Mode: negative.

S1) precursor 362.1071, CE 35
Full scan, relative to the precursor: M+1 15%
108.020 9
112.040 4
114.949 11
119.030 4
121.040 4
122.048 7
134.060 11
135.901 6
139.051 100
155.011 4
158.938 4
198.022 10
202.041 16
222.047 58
Unassigned. It comes off at 456 s.

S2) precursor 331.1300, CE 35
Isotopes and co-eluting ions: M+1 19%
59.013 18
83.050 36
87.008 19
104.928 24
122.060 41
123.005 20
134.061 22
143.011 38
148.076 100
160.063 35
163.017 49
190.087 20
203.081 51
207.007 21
Likely formula C17H20N2O5 ([M-H]-, ion C17H19N2O5-). (p = 0.74). It comes off at 457 s.
Annotated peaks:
  m/z 203.081 C11H11N2O2-
  m/z 190.087 C11H12NO2-
  m/z 160.063 C9H8N2O-•
  m/z 148.076 C9H10NO-
  m/z 134.061 C8H8NO-
  m/z 122.060 C7H8NO-
  m/z 87.008 C3H3O3-
  m/z 83.050 C5H7O-
  m/z 59.013 C2H3O2-

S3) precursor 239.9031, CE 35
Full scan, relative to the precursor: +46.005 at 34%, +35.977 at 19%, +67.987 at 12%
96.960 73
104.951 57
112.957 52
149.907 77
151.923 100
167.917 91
Likely inorganic or metal-containing ion. (p = 0.80). It comes off at 458 s.

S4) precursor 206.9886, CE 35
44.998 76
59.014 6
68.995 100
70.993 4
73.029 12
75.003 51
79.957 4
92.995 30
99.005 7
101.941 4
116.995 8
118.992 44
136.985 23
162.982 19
[M-H]- of C5H2F6O2, probably Hexafluoroacetylacetone, O=C(CC(=O)C(F)(F)F)C(F)(F)F. (p = 0.74) The spectrum may be mixed. It comes off at 458 s.
Annotated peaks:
  m/z 162.982 C3F5O2- (C2HF lost)
  m/z 136.985 C4F3O2- (piece *C(=O)CC(=O)C(F)(F)F)
  m/z 118.992 C2F5- (C3HFO2 lost)
  m/z 116.995 C5F3- (HF3O2 lost)
  m/z 99.005 C5HF2-
  m/z 92.995 C3F3-
  m/z 70.993 C3FO-
  m/z 68.995 CF3-
  m/z 44.998 CHO2-
Candidates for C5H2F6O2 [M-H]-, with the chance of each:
  Hexafluoroacetylacetone, O=C(CC(=O)C(F)(F)F)C(F)(F)F 0.74
  none of these 0.26

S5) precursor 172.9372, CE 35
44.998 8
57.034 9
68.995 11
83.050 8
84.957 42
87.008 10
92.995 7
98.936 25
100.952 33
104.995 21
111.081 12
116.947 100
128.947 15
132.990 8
Likely inorganic or metal-containing ion. (p = 0.80) The spectrum may be mixed. It comes off at 459 s.

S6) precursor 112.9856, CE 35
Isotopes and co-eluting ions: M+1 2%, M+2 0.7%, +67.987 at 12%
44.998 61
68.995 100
[M-H]- of C2HF3O2, probably Trifluoroacetic acid, O=C(O)C(F)(F)F. Likely class: Carboxylic acids and derivatives. (p = 0.81). It comes off at 459 s.
Annotated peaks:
  m/z 68.995 CF3- (CO2 lost)
Candidates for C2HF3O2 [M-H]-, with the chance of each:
  Trifluoroacetic acid, O=C(O)C(F)(F)F 0.81
  none of these 0.19

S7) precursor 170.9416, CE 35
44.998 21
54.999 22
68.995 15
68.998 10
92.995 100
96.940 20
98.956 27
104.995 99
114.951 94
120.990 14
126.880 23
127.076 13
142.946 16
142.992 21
Unassigned. The spectrum may be mixed. It comes off at 459 s.

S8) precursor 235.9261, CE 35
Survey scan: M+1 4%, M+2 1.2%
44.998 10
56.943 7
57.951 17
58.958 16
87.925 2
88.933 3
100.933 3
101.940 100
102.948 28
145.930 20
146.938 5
Likely inorganic or metal-containing ion. (p = 0.80). It comes off at 459 s.

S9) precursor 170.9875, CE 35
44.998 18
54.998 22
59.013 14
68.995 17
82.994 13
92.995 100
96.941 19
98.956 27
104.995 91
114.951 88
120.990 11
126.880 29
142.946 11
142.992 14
Ion formula probably C5F5O-. The call may need more than this one scan. (p = 0.68) The spectrum may be mixed. It comes off at 460 s.
Annotated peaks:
  m/z 142.992 C4F5- (CO lost)
  m/z 120.990 C4F3O- (CF2 lost)
  m/z 104.995 C4F3- (CF2O lost)
  m/z 92.995 C3F3- (C2F2O lost)
  m/z 82.994 C4FO- (CF4 lost)
  m/z 68.995 CF3-
  m/z 54.998 C3F-

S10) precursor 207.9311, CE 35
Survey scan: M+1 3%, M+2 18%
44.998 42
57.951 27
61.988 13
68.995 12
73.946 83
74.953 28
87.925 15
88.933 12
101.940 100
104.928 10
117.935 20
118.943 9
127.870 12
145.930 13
Likely inorganic or metal-containing ion. (p = 0.80). It comes off at 462 s.

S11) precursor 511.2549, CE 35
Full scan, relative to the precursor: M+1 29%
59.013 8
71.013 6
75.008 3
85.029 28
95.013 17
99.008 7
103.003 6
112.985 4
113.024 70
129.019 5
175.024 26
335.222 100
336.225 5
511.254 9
Ion formula C26H39O10-; adduct and structure open. (p = 0.98). It comes off at 463 s.
Annotated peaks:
  m/z 511.254 C26H39O10- precursor
  m/z 175.024 C6H7O6-
  m/z 129.019 C5H5O4-
  m/z 113.024 C5H5O3-
  m/z 103.003 C3H3O4-
  m/z 99.008 C4H3O3-
  m/z 95.013 C5H3O2-
  m/z 85.029 C4H5O2-
  m/z 71.013 C3H3O2-
  m/z 59.013 C2H3O2-

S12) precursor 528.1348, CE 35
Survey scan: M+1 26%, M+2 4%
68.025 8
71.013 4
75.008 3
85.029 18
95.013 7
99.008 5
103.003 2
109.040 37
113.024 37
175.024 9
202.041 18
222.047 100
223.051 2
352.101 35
Losses from the precursor: C6H8O6 to 352.101. It comes off at 463 s.

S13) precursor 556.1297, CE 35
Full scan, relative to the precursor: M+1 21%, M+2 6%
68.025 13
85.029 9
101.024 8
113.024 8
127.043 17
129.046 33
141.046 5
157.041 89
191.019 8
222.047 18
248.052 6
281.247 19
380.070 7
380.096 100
Losses from the precursor: C6H8O6 to 380.096. It comes off at 464 s.

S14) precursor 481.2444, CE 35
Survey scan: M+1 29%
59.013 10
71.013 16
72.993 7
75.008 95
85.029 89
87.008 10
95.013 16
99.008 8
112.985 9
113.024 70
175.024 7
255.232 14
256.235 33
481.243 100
Tentatively 11-beta-hydroxyandrosterone-3-glucuronide, CC12CC(O)C3C(CCC4CC(OC5OC(C(=O)O)C(O)C(O)C5O)CCC43C)C1CCC2=O or a related isomer (C25H38O9, [M-H]-). Likely class: Steroids and steroid derivatives. (p = 0.51). It comes off at 464 s.
Annotated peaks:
  m/z 481.243 C25H37O9- precursor
  m/z 255.232 C16H31O2-
  m/z 175.024 C6H7O6-
  m/z 113.024 C5H5O3-
  m/z 99.008 C4H3O3-
  m/z 95.013 C5H3O2-
  m/z 87.008 C3H3O3-
  m/z 85.029 C4H5O2-
  m/z 75.008 C2H3O3-
  m/z 72.993 C2HO3-
  m/z 71.013 C3H3O2-
  m/z 59.013 C2H3O2-
Candidates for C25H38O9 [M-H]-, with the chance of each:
  11-beta-hydroxyandrosterone-3-glucuronide, CC12CC(O)C3C(CCC4CC(OC5OC(C(=O)O)C(O)C(O)C5O)CCC43C)C1CCC2=O 0.38
  CC12CCC3C(CCC4CC(OC5OC(C(=O)O)C(O)C(O)C5O)CC(O)C43C)C1CCC2=O 0.04
  none of these 0.58

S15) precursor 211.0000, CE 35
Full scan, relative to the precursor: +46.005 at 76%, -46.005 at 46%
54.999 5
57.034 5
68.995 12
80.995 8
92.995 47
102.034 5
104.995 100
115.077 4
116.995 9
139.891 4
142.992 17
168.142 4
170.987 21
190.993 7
Ion formula probably C5H2F7O-. (p = 0.86). It comes off at 465 s.
Annotated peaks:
  m/z 190.993 C5HF6O- (HF lost)
  m/z 142.992 C4F5- (CH2F2O lost)
  m/z 104.995 C4F3-
  m/z 92.995 C3F3-
  m/z 80.995 C2F3-
  m/z 68.995 CF3-
  m/z 54.999 C3F-

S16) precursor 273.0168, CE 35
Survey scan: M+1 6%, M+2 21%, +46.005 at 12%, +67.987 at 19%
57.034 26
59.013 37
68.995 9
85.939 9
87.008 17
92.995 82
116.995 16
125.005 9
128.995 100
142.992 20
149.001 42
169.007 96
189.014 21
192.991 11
Unassigned. It comes off at 465 s.

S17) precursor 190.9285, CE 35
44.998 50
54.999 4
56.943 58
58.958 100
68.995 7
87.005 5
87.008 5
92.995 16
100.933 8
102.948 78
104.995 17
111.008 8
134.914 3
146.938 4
Likely inorganic or metal-containing ion. (p = 0.80) The spectrum may be mixed. It comes off at 466 s.

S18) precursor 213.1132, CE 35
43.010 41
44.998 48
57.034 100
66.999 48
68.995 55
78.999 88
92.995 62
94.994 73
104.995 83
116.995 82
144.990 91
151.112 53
Ion formula probably C11H17O4-. Much of the strong signal is not assigned to this ion. The spectrum may be mixed. It comes off at 466 s.

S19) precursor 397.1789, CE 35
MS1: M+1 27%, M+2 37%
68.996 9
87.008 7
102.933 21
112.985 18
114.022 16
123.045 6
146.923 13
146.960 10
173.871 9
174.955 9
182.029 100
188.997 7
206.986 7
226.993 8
No confident match or formula. It comes off at 468 s.

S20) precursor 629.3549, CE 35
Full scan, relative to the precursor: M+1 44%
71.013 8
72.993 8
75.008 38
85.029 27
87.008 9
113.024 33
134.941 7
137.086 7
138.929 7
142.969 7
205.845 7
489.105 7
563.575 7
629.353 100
Candidate ion formulas, none certain: C32H53O12- (score 0.84, explains 59%). Top candidate: [M-H]- of C32H54O12. If C32H53O12-: fragments: 113.024 C5H5O3-, 87.008 C3H3O3-, 85.029 C4H5O2-, 75.008 C2H3O3-, 72.993 C2HO3-, 71.013 C3H3O2-. It comes off at 469 s.

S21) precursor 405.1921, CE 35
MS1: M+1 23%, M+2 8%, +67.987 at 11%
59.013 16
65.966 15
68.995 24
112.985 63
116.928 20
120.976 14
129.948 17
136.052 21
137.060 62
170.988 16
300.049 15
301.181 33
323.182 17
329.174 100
Tentatively Cortisone, CC12CCC(=O)C=C1CCC1C2C(=O)CC2(C)C1CCC2(O)C(=O)CO or a related isomer (C21H28O5, [M+HCOO]-). It comes off at 470 s.

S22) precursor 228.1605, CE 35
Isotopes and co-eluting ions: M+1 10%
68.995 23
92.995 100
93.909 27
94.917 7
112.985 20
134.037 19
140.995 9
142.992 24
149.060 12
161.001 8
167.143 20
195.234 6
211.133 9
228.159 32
Likely formula C12H23NO3 ([M-H]-, ion C12H22NO3-). Much of the strong signal is not assigned to this ion. It comes off at 473 s.

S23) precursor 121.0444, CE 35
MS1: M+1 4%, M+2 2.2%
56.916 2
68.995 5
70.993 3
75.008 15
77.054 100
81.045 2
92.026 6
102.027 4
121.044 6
Losses from the precursor: CO2 to 77.054. It comes off at 473 s.

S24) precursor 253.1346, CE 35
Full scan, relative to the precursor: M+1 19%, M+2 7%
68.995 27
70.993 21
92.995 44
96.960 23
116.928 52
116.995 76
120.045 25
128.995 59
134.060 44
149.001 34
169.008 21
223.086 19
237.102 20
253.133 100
Likely formula C16H18N2O ([M-H]-, ion C16H17N2O-). Much of the strong signal is not assigned to this ion. It comes off at 475 s.

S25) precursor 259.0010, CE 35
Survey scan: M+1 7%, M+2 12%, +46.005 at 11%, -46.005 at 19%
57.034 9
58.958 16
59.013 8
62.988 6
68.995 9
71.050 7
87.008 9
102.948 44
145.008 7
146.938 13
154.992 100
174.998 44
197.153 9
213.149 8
Not annotated. It comes off at 475 s.

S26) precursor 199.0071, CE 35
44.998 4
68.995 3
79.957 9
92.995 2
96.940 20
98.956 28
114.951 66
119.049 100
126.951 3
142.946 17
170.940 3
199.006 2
Likely formula C8H8O4S ([M-H]-, ion C8H7O4S-). Much of the strong signal is not assigned to this ion. The spectrum may be mixed. It comes off at 476 s.

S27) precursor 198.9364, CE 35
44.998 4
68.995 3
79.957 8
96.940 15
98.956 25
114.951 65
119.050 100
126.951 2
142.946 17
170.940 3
Likely inorganic or metal-containing ion. (p = 0.80). It comes off at 476 s.

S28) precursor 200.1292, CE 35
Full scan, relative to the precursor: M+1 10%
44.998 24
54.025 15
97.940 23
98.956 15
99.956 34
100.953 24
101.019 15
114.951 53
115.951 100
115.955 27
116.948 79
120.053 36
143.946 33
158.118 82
Likely formula C10H19NO3 ([M-H]-, ion C10H18NO3-). Much of the strong signal is not assigned to this ion. It comes off at 479 s.

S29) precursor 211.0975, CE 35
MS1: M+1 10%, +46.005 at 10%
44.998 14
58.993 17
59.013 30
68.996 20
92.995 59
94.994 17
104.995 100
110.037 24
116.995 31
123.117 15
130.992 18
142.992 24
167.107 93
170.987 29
Likely formula C11H16O4 ([M-H]-, ion C11H15O4-). Much of the strong signal is not assigned to this ion. It comes off at 479 s.

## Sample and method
Sample origin: Homo sapiens
Instrument: Thermo Orbitrap Fusion Lumos Tribrid
Time: day 28 after CAR T infusion
Treatment: CD19 CAR T cell therapy
Material: bone marrow serum
Method: reversed-phase negative
Clinical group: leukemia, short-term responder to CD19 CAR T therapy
This injection: outcome: Short term responders
Title: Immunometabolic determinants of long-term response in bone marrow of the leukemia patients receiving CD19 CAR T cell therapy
